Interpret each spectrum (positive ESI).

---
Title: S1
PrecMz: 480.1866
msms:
  69.0344: 60  # C4H5O+
  81.0343: 51  # C5H5O+
  85.0291: 114  # C4H5O2+
  87.0084: 49  # C3H3O3+
  91.0549: 999  # C7H7+
  97.0290: 43  # C5H5O2+
  98.0970: 34
  105.0188: 36
  109.0288: 49  # C6H5O2+
  127.0393: 85  # C6H7O3+
  145.0499: 40  # C6H9O4+
  159.0292: 33
  215.1069: 317  # C14H15O2+
  323.1282: 52  # C20H19O4+ loss of C3H11NO6
Assignment: Ion formula probably C23H30NO10+. Confidence 0.60. Collision energy 27.5.

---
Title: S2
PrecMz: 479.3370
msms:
  55.0551: 52  # C4H7+
  67.0551: 81  # C5H7+
  69.0708: 54  # C5H9+
  79.0550: 70  # C6H7+
  81.0706: 68  # C6H9+
  83.0134: 68  # C4H3O2+
  91.0548: 48  # C7H7+
  93.0705: 75  # C7H9+
  95.0862: 53  # C7H11+
  181.0499: 45  # C9H9O4+
  195.0654: 70  # C10H11O4+
  197.0447: 999  # C9H9O5+
  199.0604: 123  # C9H11O5+
  213.0394: 63  # C9H9O6+
  223.0967: 35
  249.1120: 42  # C14H17O4+
  461.3305: 301
  479.3378: 124  # precursor
Assignment: Ion formula probably C28H47O6+. Confidence 0.86. Collision energy 27.5.

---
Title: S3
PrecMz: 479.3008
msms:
  67.0551: 341  # C5H7+
  69.0707: 138  # C5H9+
  79.0550: 386  # C6H7+
  81.0706: 258  # C6H9+
  91.0549: 277  # C7H7+
  93.0705: 402  # C7H9+
  95.0861: 125  # C7H11+
  105.0704: 161  # C8H9+
  107.0861: 156  # C8H11+
  135.1172: 177  # C10H15+
  147.1169: 139  # C11H15+
  197.0447: 999  # C9H9O5+
  199.0604: 130  # C9H11O5+
  207.1384: 139  # C13H19O2+
  255.1595: 198  # C14H23O4+
  281.1743: 177
  461.2867: 233
  461.3309: 187
Assignment: Ion formula probably C27H43O7+. This spectrum alone may not be enough to confirm it. Confidence 0.65. Collision energy 27.5.

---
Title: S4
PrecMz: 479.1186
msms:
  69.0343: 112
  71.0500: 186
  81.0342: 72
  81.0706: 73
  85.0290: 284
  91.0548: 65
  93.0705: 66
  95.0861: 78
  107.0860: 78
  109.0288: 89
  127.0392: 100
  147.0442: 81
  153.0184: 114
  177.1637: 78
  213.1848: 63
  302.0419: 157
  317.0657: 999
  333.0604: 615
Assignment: Neutral losses: C6H10O4 to 333.0604, C6H10O5 to 317.0657. Small ions: 153.0184 C7H5O4+, 127.0392 C6H7O3+, 109.0288 C6H5O2+, 107.0860 C8H11+, 95.0861 C7H11+, 93.0705 C7H9+, 91.0548 C7H7+, 85.0290 C4H5O2+, 81.0706 C6H9+, 81.0342 C5H5O+. Formula: undetermined. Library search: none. Collision energy 27.5.

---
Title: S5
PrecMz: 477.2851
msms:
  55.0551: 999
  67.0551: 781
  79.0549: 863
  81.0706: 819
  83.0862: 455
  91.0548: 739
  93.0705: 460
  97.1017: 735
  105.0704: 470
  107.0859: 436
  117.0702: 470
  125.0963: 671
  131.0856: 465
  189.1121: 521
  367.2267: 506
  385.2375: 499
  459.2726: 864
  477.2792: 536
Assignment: Small ions: 131.0856 C10H11+, 125.0963 C8H13O+, 117.0702 C9H9+, 107.0859 C8H11+, 105.0704 C8H9+, 97.1017 C7H13+, 93.0705 C7H9+, 91.0548 C7H7+, 83.0862 C6H11+, 81.0706 C6H9+, 79.0549 C6H7+. Commonly read as 91.0548 (benzyl or tropylium), though other structures fit. Formula: undetermined. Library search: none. Collision energy 27.5.

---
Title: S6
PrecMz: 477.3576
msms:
  55.0551: 240  # C4H7+
  67.0552: 240  # C5H7+
  69.0707: 360  # C5H9+
  79.0550: 290  # C6H7+
  81.0706: 730  # C6H9+
  83.0134: 233  # C4H3O2+
  83.0862: 170  # C6H11+
  93.0704: 172  # C7H9+
  95.0861: 526  # C7H11+
  109.1016: 339  # C8H13+
  139.0755: 396  # C8H11O2+
  167.0705: 999  # C9H11O3+
  181.0496: 356  # C9H9O4+
  191.0704: 189  # C11H11O3+
  195.0655: 326  # C10H11O4+
  205.0862: 232  # C12H13O3+
  427.3207: 251  # C28H43O3+ loss of CH6O2
  445.3315: 714  # C28H45O4+ loss of CH4O
Assignment: Ion formula probably C29H49O5+. Confidence 0.73. Collision energy 27.5.

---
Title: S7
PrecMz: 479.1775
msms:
  187.0741: 117  # C10H9N3O+•
  199.0740: 69
  216.1009: 38
  243.0879: 300
  244.0957: 999
  362.1352: 34
  378.1534: 125  # C17H22N4O6+•
  379.1614: 384  # C17H23N4O6+ loss of C4H4O3
Assignment: Ion formula probably C21H27N4O9+. Confidence 0.50. Collision energy 27.5.

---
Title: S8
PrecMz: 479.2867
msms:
  67.0551: 34
  86.0971: 999  # C5H12N+
  91.0549: 44  # C7H7+
  95.0862: 60  # C7H11+
  107.0860: 32
  109.1016: 44  # C8H13+
  119.0497: 35
  121.1013: 35
  136.0758: 156  # C8H10NO+
  137.0598: 75  # C8H9O2+
  143.1181: 192  # C7H15N2O+
  171.1132: 122  # C8H15N2O2+
  179.0706: 81  # C10H11O3+
  196.0971: 211  # C10H14NO3+
  213.1849: 50  # C13H25O2+
  239.1758: 33
  284.1972: 58  # C14H26N3O3+ loss of C10H13NO3
  309.1811: 113  # C16H25N2O4+ loss of C8H14N2O2
Assignment: Ion formula probably C24H39N4O6+. Confidence 0.57. Collision energy 27.5.

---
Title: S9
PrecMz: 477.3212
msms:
  55.0551: 98  # C4H7+
  67.0551: 174  # C5H7+
  69.0708: 54  # C5H9+
  79.0550: 117  # C6H7+
  81.0706: 175  # C6H9+
  91.0548: 120  # C7H7+
  93.0705: 123  # C7H9+
  95.0497: 57  # C6H7O+
  95.0861: 197  # C7H11+
  105.0704: 101  # C8H9+
  107.0860: 101  # C8H11+
  109.1016: 92  # C8H13+
  123.0807: 126  # C8H11O+
  151.0755: 999  # C9H11O2+
  165.0913: 320  # C10H13O2+
  191.1065: 55  # C12H15O2+
  385.2379: 98
  459.2710: 67
Assignment: C28H45O6+; most likely C28H44O6 as [M+H]+. No structure assigned. Confidence 0.79. Collision energy 27.5.

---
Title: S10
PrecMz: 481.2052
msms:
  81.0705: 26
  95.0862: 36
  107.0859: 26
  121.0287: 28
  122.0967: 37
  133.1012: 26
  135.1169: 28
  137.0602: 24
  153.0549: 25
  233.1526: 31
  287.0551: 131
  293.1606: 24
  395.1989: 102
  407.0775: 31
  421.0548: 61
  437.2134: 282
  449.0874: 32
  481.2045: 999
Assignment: Small ions: 153.0549 C8H9O3+, 137.0602 C8H9O2+, 135.1169 C10H15+, 133.1012 C10H13+, 122.0967 C8H12N+, 107.0859 C8H11+, 95.0862 C7H11+, 81.0705 C6H9+. Formula: undetermined. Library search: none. Collision energy 27.5.

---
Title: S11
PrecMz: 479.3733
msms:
  57.0708: 822  # C4H9+
  69.0705: 94  # C5H9+
  71.0498: 174  # C4H7O+
  71.0864: 725  # C5H11+
  85.1018: 489  # C6H13+
  89.0603: 555
  93.0706: 115  # C7H9+
  121.1019: 94  # C9H13+
  125.0602: 603  # C7H9O2+
  151.0757: 302  # C9H11O2+
  153.0550: 999  # C8H9O3+
  163.0753: 132  # C10H11O2+
  165.0913: 294  # C10H13O2+
  177.0912: 173  # C11H13O2+
  179.1066: 151  # C11H15O2+
  251.1642: 92  # C15H23O3+
  265.1800: 108  # C16H25O3+
  419.3530: 671  # C27H47O3+ loss of C2H4O2
Assignment: Ion formula probably C29H51O5+. Confidence 0.78. Collision energy 27.5.

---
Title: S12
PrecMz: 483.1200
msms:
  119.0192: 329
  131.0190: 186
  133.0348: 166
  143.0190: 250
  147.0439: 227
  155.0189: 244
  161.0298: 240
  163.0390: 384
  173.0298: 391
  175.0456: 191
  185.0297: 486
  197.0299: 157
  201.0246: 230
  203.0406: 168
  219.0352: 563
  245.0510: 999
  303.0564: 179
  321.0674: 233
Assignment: Neutral losses: C6H10O5 to 321.0674, C6H12O6 to 303.0564. Tentative formulas, best first: C22H24N2NaO7S+ 0.10. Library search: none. Collision energy 27.5.

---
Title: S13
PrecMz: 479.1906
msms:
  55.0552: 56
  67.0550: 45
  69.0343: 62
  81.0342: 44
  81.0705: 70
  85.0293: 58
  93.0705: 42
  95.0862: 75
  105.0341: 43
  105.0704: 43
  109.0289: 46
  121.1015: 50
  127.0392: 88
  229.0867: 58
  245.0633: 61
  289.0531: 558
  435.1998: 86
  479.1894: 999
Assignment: Small ions: 127.0392 C6H7O3+, 121.1015 C9H13+, 109.0289 C6H5O2+, 105.0704 C8H9+, 95.0862 C7H11+, 93.0705 C7H9+, 81.0705 C6H9+, 81.0342 C5H5O+. Formula: undetermined. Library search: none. Collision energy 27.5.

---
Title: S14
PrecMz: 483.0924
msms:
  93.0340: 61  # C6H5O+
  107.0497: 56  # C7H7O+
  111.0445: 133  # C6H7O2+
  121.0286: 53  # C7H5O2+
  123.0443: 86  # C7H7O2+
  135.0441: 132  # C8H7O2+
  139.0389: 160  # C7H7O3+
  147.0441: 70  # C9H7O2+
  153.0184: 220  # C7H5O4+
  163.0393: 56  # C9H7O3+
  229.0502: 77  # C13H9O4+
  245.0444: 50  # C13H9O5+
  257.0442: 52
  274.0464: 73
  302.0422: 289  # C15H10O7+•
  303.0501: 826  # C15H11O7+ loss of C9H8O4
  437.0894: 55
  483.0924: 999  # precursor
Assignment: C24H19O11+; most likely C24H18O11 as [M+H]+. No structure assigned. Confidence 0.76. Collision energy 27.5.

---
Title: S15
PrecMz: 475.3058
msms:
  67.0551: 41  # C5H7+
  81.0706: 66  # C6H9+
  95.0861: 39
  99.0810: 35
  109.1017: 55  # C8H13+
  123.1171: 32
  137.0963: 115  # C9H13O+
  151.0756: 43  # C9H11O2+
  165.0913: 999  # C10H13O2+
Assignment: Ion formula probably C28H43O6+. Confidence 0.63. Collision energy 27.5.

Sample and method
Organism listed for the study: Nephrolepis auriculata
MS platform: Q Exactive
Study: Reference metabolome of Nephrolepis auriculata, several tissues, redundant spectra removed
